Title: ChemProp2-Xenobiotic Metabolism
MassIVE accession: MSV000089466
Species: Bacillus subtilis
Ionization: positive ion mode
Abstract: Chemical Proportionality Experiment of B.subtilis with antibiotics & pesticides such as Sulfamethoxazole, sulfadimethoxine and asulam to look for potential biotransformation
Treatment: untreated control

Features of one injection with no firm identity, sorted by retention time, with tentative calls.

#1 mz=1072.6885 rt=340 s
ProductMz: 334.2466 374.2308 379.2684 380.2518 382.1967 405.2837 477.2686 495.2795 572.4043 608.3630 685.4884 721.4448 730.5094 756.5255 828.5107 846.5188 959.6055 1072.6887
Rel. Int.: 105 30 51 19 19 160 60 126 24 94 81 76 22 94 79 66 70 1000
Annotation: [M+Na]+ of C54H95N7O13; a weak lead is CC(C)CCCCCCCCCCC1CC(O)=NC(CCC(=O)O)C(O)=NC(CC(C)C)C(O)=NC(CC(C)C)C(O)=NC(CC(C)C)C(O)=NC(CC(=O)O)C(O)=NC(CC(C)C)C(O)=NC(C(C)C)C(=O)O1 or something close to it. Confidence 0.51.
Fragment ions: 379.2684 C18H36N4NaO3+; 959.6055 C48H84N6NaO12+; 1072.6887 precursor

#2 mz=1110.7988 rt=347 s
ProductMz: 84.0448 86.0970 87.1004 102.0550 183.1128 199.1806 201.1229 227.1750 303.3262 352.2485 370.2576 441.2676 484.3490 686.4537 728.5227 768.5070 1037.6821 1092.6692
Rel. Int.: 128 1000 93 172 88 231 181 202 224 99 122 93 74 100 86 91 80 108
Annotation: By mass alone: 102.0550 C4H8NO2+, 86.0970 C5H12N+, 84.0448 C4H6NO+. Possible markers: 86.0970 (leucine or isoleucine immonium). No formula scored well. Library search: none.

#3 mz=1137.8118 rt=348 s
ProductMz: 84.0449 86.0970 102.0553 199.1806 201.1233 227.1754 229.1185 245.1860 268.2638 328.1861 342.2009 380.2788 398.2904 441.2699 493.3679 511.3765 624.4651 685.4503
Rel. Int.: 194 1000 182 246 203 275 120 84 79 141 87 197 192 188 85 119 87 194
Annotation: C59H109N8O13+; most likely C59H105N7O13 as [M+NH4]+. No structure assigned. Confidence 0.86.
Fragment ions: 84.0449 C4H6NO+; 86.0970 C5H12N+; 102.0553 C4H8NO2+; 199.1806 C11H23N2O+; 201.1233 C9H17N2O3+; 227.1754 C12H23N2O2+; 229.1185 C10H17N2O4+; 245.1860 C12H25N2O3+; 268.2638 C17H34NO+; 328.1861 C13H24N6O4+•; 398.2904 C22H40NO5+; 441.2699 C20H41O10+; 493.3679 C33H49O3+

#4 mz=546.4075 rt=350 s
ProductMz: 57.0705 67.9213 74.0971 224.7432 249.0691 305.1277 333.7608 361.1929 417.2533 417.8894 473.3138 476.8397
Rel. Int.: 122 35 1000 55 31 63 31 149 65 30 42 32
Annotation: By mass alone: 74.0971 C4H12N+, 57.0705 C4H9+. Candidate ion formulas, none certain: C33H57NO3P+ 0.18. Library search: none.

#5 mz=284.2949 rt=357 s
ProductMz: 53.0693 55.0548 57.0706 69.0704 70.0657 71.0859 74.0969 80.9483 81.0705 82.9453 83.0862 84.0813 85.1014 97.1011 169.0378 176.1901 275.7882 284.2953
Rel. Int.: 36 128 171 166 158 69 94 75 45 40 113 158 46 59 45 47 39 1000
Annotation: C18H38NO+; most likely C18H37NO as [M+H]+. No structure assigned. Confidence 0.86.
Fragment ions: 55.0548 C4H7+; 57.0706 C4H9+; 69.0704 C5H9+; 70.0657 C4H8N+; 71.0859 C5H11+; 74.0969 C4H12N+; 81.0705 C6H9+; 83.0862 C6H11+; 84.0813 C5H10N+; 85.1014 C6H13+; 97.1011 C7H13+; 284.2953 precursor
Candidates for C18H37NO [M+H]+, with the chance of each: 18% N-octadecylidenehydroxylamine, CCCCCCCCCCCCCCCCCC=NO; 82% something else

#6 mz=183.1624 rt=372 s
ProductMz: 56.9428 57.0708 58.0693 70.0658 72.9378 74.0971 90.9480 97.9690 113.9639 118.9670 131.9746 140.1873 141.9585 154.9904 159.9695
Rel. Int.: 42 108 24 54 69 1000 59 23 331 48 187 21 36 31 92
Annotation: By mass alone: 74.0971 C4H12N+, 70.0658 C4H8N+. No formula scored well. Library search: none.

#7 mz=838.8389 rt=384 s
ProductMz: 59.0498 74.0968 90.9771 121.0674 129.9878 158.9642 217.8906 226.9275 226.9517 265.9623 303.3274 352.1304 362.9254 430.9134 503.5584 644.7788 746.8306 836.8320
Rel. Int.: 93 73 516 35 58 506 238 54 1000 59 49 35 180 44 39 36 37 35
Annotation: By mass alone: 74.0968 C4H12N+, 59.0498 C3H7O+. No formula scored well. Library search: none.

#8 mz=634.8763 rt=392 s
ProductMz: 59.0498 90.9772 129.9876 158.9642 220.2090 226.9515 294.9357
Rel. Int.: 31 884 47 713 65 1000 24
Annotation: Reads as inorganic or metal-containing ion. Confidence 0.80.

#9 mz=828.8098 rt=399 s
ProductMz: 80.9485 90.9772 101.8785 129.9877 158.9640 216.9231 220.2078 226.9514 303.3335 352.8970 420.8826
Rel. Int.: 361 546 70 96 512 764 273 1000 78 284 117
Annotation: Likely salt cluster ion: C11H11O22ClNa13+. Confidence 0.81.

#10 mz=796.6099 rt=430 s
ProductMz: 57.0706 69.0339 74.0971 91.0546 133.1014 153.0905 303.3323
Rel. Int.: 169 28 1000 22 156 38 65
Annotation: By mass alone: 133.1014 C10H13+, 74.0971 C4H12N+. No formula scored well. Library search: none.

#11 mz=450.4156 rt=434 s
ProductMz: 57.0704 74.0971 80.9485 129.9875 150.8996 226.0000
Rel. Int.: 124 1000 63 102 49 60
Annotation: By mass alone: 74.0971 C4H12N+, 57.0704 C4H9+. No formula scored well. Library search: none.

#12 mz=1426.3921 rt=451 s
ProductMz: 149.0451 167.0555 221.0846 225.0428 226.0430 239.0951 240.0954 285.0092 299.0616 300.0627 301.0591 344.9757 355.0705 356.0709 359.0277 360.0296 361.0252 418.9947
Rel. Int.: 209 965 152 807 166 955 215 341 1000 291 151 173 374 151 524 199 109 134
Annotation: Reads as siloxane background ion. Confidence 0.95.

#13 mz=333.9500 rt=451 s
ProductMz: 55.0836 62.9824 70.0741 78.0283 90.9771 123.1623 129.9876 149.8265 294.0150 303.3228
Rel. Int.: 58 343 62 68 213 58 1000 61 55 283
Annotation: Reads as inorganic or metal-containing ion. Confidence 0.80.

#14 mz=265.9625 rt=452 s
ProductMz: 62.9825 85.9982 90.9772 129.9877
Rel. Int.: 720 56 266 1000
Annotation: Reads as inorganic or metal-containing ion. Confidence 0.80.

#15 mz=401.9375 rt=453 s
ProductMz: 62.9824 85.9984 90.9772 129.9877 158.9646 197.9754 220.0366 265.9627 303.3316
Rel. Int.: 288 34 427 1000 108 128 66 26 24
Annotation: Reads as inorganic or metal-containing ion. Confidence 0.80.

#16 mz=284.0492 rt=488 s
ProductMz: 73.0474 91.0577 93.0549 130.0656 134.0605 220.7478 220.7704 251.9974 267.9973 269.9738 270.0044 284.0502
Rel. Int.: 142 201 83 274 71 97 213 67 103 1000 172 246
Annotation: By mass alone: 130.0656 C9H8N+, 93.0549 C3H9O3+. Possible markers: 130.0656 (indole methylene). No formula scored well. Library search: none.

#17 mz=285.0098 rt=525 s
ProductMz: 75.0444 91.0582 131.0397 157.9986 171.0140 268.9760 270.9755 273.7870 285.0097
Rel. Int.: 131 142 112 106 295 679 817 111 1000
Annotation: Reads as inorganic or metal-containing ion. Confidence 0.80.

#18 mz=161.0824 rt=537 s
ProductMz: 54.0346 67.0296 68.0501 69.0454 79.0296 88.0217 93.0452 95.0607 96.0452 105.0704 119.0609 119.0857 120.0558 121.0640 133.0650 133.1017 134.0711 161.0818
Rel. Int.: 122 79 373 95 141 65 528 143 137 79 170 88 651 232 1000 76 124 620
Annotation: The ion is C8H9N4+. Confidence 1.00.
Fragment ions: 54.0346 C3H4N+; 67.0296 C3H3N2+; 68.0501 C4H6N+; 69.0454 C3H5N2+; 79.0296 C4H3N2+; 93.0452 C5H5N2+; 95.0607 C5H7N2+; 119.0609 C7H7N2+; 120.0558 C6H6N3+; 121.0640 C6H7N3+•; 161.0818 precursor
